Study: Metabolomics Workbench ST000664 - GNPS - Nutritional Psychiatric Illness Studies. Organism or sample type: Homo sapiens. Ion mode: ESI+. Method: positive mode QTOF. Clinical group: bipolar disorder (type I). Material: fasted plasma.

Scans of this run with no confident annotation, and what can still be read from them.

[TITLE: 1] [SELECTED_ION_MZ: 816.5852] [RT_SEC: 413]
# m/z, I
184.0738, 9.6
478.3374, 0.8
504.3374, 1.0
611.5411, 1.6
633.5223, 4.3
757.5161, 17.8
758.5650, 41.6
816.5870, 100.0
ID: C46H84NNaO7P+; most likely C46H84NO7P as [M+Na]+. No structure assigned. Class: Glycerophospholipids. Estimated probability 0.76.
Peak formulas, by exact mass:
757.5161 = C43H75NaO7P+ (loss of C3H9N)
758.5650 = C46H79O6P+•
816.5870 = C46H84NNaO7P+ (precursor)

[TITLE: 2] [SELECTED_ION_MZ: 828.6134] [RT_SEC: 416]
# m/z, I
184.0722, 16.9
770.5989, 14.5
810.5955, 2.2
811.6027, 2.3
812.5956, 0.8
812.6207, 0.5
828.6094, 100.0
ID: Tentatively the lipid PC 38:3;O (C46H86NO9P, [M+H]+). Estimated probability 0.66.
Peak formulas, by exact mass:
184.0722 = C5H15NO4P+
810.5955 = C46H85NO8P+ (loss of H2O)
811.6027 = C46H86NO8P+•
828.6094 = C46H87NO9P+ (precursor)

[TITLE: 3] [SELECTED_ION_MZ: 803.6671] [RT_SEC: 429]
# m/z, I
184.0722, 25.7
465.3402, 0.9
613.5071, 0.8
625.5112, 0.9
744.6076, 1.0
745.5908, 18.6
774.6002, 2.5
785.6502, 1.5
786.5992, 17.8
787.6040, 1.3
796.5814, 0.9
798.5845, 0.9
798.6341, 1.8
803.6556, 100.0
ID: C45H92N2O7P+; most likely C45H91N2O7P as [M+H]+. No structure assigned. Estimated probability 0.73.
Peak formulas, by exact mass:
184.0722 = C5H15NO4P+
745.5908 = C41H82N2O7P+ (loss of C4H10)
785.6502 = C45H90N2O6P+ (loss of H2O)
803.6556 = C45H92N2O7P+ (precursor)

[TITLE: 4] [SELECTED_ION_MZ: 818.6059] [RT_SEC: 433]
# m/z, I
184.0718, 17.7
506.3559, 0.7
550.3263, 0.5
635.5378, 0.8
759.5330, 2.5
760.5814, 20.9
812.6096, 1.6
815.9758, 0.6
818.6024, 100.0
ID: Ion formula probably C48H85NO7P+. Class: Glycerophospholipids. Estimated probability 0.83.
Peak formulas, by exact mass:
184.0718 = C9H12O4+•
759.5330 = C45H76O7P+ (loss of C3H9N)
760.5814 = C46H81O6P+•
818.6024 = C48H85NO7P+ (precursor)

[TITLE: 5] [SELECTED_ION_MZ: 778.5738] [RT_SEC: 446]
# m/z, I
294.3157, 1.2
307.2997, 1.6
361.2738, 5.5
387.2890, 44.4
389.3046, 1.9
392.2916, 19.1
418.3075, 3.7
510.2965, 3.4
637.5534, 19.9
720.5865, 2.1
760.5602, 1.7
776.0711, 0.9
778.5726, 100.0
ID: Tentatively the lipid PE O-40:6 (C45H80NO7P, [M+H]+). Estimated probability 0.55.
Peak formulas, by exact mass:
361.2738 = C23H37O3+
387.2890 = C25H39O3+
389.3046 = C25H41O3+
392.2916 = C20H43NO4P+
510.2965 = C27H45NO6P+
778.5726 = C45H81NO7P+ (precursor)

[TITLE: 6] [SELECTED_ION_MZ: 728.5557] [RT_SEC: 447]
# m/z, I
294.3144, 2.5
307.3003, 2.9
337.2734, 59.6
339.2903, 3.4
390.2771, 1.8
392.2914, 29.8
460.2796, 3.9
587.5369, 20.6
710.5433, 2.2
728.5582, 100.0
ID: Tentatively the lipid PE O-36:3 (C41H78NO7P, [M+H]+). Estimated probability 0.52.
Peak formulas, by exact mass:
294.3144 = C20H40N+
307.3003 = C21H39O+
337.2734 = C21H37O3+
339.2903 = C21H39O3+
392.2914 = C20H43NO4P+
460.2796 = C23H43NO6P+
587.5369 = C39H71O3+
728.5582 = C41H79NO7P+ (precursor)

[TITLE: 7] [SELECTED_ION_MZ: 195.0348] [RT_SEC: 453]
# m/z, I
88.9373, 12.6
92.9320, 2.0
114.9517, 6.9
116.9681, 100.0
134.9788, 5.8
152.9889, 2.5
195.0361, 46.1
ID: Reads as inorganic or metal-containing ion. Estimated probability 0.80.

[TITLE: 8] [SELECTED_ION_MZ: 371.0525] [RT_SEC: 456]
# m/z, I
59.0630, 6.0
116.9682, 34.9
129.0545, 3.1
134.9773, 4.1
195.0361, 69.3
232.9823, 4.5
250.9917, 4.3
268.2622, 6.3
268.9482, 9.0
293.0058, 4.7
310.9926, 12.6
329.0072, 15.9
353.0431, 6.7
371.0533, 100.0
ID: Reads as metal adduct ion. Estimated probability 0.78.

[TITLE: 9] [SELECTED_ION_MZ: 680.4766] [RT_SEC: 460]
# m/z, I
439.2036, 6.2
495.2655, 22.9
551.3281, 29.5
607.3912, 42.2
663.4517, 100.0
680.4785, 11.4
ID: [M+NH4]+ of C42H63O4P; probably Tris(2,4-di-tert-butylphenyl)phosphate, CC(C)(C)c1ccc(OP(=O)(Oc2ccc(C(C)(C)C)cc2C(C)(C)C)Oc2ccc(C(C)(C)C)cc2C(C)(C)C)c(C(C)(C)C)c1 or a near isomer. Class: Organic phosphoric acids and derivatives. Estimated probability 0.78.
Possible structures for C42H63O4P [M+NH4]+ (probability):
Tris(2,4-di-tert-butylphenyl)phosphate, CC(C)(C)c1ccc(OP(=O)(Oc2ccc(C(C)(C)C)cc2C(C)(C)C)Oc2ccc(C(C)(C)C)cc2C(C)(C)C)c(C(C)(C)C)c1: 41%
tris(3,5-ditert-butylphenyl) phosphate, CC(C)(C)c1cc(OP(=O)(Oc2cc(C(C)(C)C)cc(C(C)(C)C)c2)Oc2cc(C(C)(C)C)cc(C(C)(C)C)c2)cc(C(C)(C)C)c1: 4%
something else: 55%
Peak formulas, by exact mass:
439.2036 = C26H32O4P+
495.2655 = C30H40O4P+
551.3281 = C34H48O4P+
607.3912 = C38H56O4P+ (loss of C4H11N)
663.4517 = C42H64O4P+ (loss of NH3)
680.4785 = C42H67NO4P+ (precursor)

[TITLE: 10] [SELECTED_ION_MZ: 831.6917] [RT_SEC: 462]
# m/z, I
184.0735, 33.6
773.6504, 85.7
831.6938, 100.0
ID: Ion formula probably C47H96N2O7P+. Another ion of the same compound would help confirm this. Estimated probability 0.50.
Peak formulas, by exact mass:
184.0735 = C5H15NO4P+
773.6504 = C44H90N2O6P+ (loss of C3H6O)
831.6938 = C47H96N2O7P+ (precursor)

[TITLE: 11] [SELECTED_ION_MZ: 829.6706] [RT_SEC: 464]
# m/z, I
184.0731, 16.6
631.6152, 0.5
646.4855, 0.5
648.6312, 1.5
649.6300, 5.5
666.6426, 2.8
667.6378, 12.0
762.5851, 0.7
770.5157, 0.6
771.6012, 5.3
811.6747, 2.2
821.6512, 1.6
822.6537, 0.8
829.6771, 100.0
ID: Tentatively the lipid SM 42:2;O3 (C47H93N2O7P, [M+H]+). Estimated probability 0.62.
Peak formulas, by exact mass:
184.0731 = C5H15NO4P+
648.6312 = C42H82NO3+
649.6300 = C46H81O+
771.6012 = C43H84N2O7P+ (loss of C4H10)
811.6747 = C47H92N2O6P+ (loss of H2O)
829.6771 = C47H94N2O7P+ (precursor)

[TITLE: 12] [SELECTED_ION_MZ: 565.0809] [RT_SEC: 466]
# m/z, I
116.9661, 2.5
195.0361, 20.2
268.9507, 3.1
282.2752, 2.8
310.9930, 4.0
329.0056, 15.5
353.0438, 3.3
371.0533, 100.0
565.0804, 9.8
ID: Ranked ion formulas (unconfirmed): C16H27N2O16P2+ (score 0.21, explains 87%).

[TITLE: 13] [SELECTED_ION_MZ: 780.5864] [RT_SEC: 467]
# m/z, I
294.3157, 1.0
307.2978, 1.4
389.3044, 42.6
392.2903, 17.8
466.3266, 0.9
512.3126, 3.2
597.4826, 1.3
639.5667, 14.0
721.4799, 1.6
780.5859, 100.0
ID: Tentatively the lipid PE O-40:5 (C45H82NO7P, [M+H]+). Estimated probability 0.52.
Peak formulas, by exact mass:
389.3044 = C25H41O3+
392.2903 = C20H43NO4P+
512.3126 = C27H47NO6P+
780.5859 = C45H83NO7P+ (precursor)

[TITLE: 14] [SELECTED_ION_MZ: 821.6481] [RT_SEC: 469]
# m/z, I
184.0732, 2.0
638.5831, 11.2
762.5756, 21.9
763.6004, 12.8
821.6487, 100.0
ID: Likely the lipid SM 41:2;O2 (C46H91N2O6P, [M+Na]+). Estimated probability 0.90.
Peak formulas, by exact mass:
762.5756 = C43H82NNaO6P+ (loss of C3H9N)
763.6004 = C44H85NaO6P+ (loss of C2H6N2)
821.6487 = C46H91N2NaO6P+ (precursor)

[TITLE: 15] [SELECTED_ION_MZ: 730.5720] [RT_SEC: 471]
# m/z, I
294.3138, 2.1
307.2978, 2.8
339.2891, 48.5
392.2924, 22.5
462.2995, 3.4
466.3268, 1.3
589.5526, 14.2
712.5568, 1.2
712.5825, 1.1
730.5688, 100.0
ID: Tentatively the lipid PE O-36:2 (C41H80NO7P, [M+H]+). Estimated probability 0.55.
Peak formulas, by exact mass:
294.3138 = C20H40N+
307.2978 = C21H39O+
339.2891 = C21H39O3+
462.2995 = C23H45NO6P+
589.5526 = C39H73O3+
730.5688 = C41H81NO7P+ (precursor)

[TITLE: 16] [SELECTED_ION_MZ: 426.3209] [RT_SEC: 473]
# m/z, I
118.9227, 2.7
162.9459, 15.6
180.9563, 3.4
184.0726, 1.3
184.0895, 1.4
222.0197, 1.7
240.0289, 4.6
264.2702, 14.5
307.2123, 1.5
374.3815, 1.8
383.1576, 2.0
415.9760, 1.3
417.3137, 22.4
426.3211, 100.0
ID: Neutral losses: C6H10O5 to 264.2702.

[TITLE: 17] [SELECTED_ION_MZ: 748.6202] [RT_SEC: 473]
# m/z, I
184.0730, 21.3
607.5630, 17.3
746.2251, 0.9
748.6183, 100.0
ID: Likely the lipid PC O-34:0 (C42H86NO7P, [M+H]+). Estimated probability 0.87.
Peak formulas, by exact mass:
184.0730 = C5H15NO4P+
607.5630 = C39H75O4+
748.6183 = C42H87NO7P+ (precursor)

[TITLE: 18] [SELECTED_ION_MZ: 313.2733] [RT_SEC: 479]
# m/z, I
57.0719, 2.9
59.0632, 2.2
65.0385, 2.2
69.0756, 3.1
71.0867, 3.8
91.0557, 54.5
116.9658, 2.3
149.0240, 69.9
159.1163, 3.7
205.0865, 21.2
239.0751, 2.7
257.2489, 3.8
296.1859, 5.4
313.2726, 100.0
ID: Composition C19H37O3+; not identified further. A better scan would help confirm this.

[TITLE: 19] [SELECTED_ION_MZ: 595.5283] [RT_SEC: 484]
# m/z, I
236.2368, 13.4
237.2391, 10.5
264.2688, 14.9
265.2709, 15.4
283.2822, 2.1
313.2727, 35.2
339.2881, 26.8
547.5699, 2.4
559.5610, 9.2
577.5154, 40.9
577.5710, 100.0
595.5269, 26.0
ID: Composition C37H71O5+; not identified further. Much of the strong signal is not assigned to this ion.

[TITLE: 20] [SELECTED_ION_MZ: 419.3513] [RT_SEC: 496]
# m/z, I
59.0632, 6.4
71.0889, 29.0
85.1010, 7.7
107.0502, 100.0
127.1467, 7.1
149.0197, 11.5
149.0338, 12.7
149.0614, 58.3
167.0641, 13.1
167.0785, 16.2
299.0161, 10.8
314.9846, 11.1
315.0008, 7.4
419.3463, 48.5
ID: Composition C27H47O3+; not identified further. A better scan would help confirm this.

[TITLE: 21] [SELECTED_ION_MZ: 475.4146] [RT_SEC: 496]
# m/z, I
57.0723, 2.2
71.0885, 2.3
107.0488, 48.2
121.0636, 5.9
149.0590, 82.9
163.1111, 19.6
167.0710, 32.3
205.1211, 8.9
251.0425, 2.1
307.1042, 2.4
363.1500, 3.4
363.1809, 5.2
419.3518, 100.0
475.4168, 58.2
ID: Tentatively octadecyl 3-(3-tert-butyl-4-hydroxyphenyl)propanoate, CCCCCCCCCCCCCCCCCCOC(=O)CCc1ccc(O)c(C(C)(C)C)c1 or a related isomer (C31H54O3, [M+H]+). Class: Fatty Acyls. Estimated probability 0.58.
Possible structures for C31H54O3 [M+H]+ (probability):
octadecyl 3-(3-tert-butyl-4-hydroxyphenyl)propanoate, CCCCCCCCCCCCCCCCCCOC(=O)CCc1ccc(O)c(C(C)(C)C)c1: 58%
tetradecyl 3-(3,5-ditert-butyl-4-hydroxyphenyl)propanoate, CCCCCCCCCCCCCCOC(=O)CCc1cc(C(C)(C)C)c(O)c(C(C)(C)C)c1: 6%
octadecan-2-yl 3-(3-tert-butyl-4-hydroxyphenyl)propanoate, CCCCCCCCCCCCCCCCC(C)OC(=O)CCc1ccc(O)c(C(C)(C)C)c1: 4%
octadecyl 3-(2-tert-butyl-4-hydroxyphenyl)propanoate, CCCCCCCCCCCCCCCCCCOC(=O)CCc1ccc(O)cc1C(C)(C)C: 4%
something else: 28%
Peak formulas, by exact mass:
107.0488 = C7H7O+
121.0636 = C8H9O+
149.0590 = C9H9O2+
163.1111 = C11H15O+
167.0710 = C9H11O3+
205.1211 = C13H17O2+
419.3518 = C27H47O3+ (loss of C4H8)
475.4168 = C31H55O3+ (precursor)

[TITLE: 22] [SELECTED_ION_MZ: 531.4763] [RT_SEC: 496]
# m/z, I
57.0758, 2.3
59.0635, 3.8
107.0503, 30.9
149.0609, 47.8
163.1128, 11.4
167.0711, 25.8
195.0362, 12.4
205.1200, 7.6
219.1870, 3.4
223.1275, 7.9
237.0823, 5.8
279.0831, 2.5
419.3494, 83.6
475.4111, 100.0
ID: [M+H]+ of C35H62O3; probably Irganox 1076, CCCCCCCCCCCCCCCCCCOC(=O)CCc1cc(C(C)(C)C)c(O)c(C(C)(C)C)c1 or a near isomer. Class: Fatty Acyls. Estimated probability 0.76.
Possible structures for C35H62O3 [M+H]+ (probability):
Irganox 1076, CCCCCCCCCCCCCCCCCCOC(=O)CCc1cc(C(C)(C)C)c(O)c(C(C)(C)C)c1: 76%
something else: 24%
Peak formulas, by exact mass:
107.0503 = C7H7O+
149.0609 = C9H9O2+
163.1128 = C11H15O+
167.0711 = C9H11O3+
419.3494 = C27H47O3+
475.4111 = C31H55O3+ (loss of C4H8)

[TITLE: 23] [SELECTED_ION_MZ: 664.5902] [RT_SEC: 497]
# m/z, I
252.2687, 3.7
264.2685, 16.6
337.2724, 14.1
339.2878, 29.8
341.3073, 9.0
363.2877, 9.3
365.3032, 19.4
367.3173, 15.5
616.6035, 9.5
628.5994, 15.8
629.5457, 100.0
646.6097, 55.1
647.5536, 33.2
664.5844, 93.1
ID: Ion formula probably C41H78NO5+.
Peak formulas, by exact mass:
264.2685 = C18H34N+
337.2724 = C21H37O3+
339.2878 = C21H39O3+
363.2877 = C23H39O3+
365.3032 = C23H41O3+
629.5457 = C41H73O4+ (loss of H2O + NH3)
664.5844 = C41H78NO5+ (precursor)

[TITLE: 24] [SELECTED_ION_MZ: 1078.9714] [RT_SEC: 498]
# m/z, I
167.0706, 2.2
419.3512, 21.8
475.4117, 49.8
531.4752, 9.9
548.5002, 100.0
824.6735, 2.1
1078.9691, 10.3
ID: Ion formula probably C70H128NO6+. Another ion of the same compound would help confirm this. Much of the strong signal is not assigned to this ion.

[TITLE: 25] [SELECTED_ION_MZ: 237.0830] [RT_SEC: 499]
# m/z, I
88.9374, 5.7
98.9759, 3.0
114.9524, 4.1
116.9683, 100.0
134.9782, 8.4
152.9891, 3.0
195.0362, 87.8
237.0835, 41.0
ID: Reads as calcium adduct ion (CaC8H21O3S+). Estimated probability 0.93.

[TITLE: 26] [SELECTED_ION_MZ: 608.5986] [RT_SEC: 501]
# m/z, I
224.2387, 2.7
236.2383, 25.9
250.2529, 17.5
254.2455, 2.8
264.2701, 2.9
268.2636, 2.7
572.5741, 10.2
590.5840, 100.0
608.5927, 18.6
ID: Tentatively the lipid Cer 39:1;O2 (C39H77NO3, [M+H]+). Estimated probability 0.62.
Peak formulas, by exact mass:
236.2383 = C16H30N+
250.2529 = C17H32N+
572.5741 = C39H74NO+ (loss of 2 H2O)
590.5840 = C39H76NO2+ (loss of H2O)
608.5927 = C39H78NO3+ (precursor)

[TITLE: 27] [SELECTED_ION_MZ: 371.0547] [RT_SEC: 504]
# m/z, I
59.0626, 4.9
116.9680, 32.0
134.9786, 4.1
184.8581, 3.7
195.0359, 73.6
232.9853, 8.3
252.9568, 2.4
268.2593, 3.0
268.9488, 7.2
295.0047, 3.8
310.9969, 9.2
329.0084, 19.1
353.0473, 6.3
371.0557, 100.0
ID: Reads as metal adduct ion. A better scan would help confirm this. Estimated probability 0.72.

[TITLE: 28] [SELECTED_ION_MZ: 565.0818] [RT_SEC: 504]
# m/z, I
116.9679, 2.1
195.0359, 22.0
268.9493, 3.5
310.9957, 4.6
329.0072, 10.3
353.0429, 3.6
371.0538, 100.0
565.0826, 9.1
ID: Ranked ion formulas (unconfirmed): C27H22N2O8PS+ (score 0.13, explains 100%).

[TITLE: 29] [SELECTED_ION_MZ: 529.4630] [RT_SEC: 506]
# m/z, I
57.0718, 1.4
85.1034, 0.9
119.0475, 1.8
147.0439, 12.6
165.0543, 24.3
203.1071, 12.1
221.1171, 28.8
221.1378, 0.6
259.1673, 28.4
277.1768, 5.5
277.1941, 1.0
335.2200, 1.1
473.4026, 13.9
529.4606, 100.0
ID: Tentatively CCCCCCCCCCCCCCCCCCOC(=O)C=Cc1cc(C(C)(C)C)c(O)c(C(C)(C)C)c1 or a related isomer (C35H60O3, [M+H]+). Estimated probability 0.67.
Possible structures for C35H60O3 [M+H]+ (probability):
CCCCCCCCCCCCCCCCCCOC(=O)C=Cc1cc(C(C)(C)C)c(O)c(C(C)(C)C)c1: 67%
something else: 33%
Peak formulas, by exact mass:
147.0439 = C9H7O2+
165.0543 = C9H9O3+
203.1071 = C13H15O2+
221.1171 = C13H17O3+
473.4026 = C31H53O3+ (loss of C4H8)
529.4606 = C35H61O3+ (precursor)
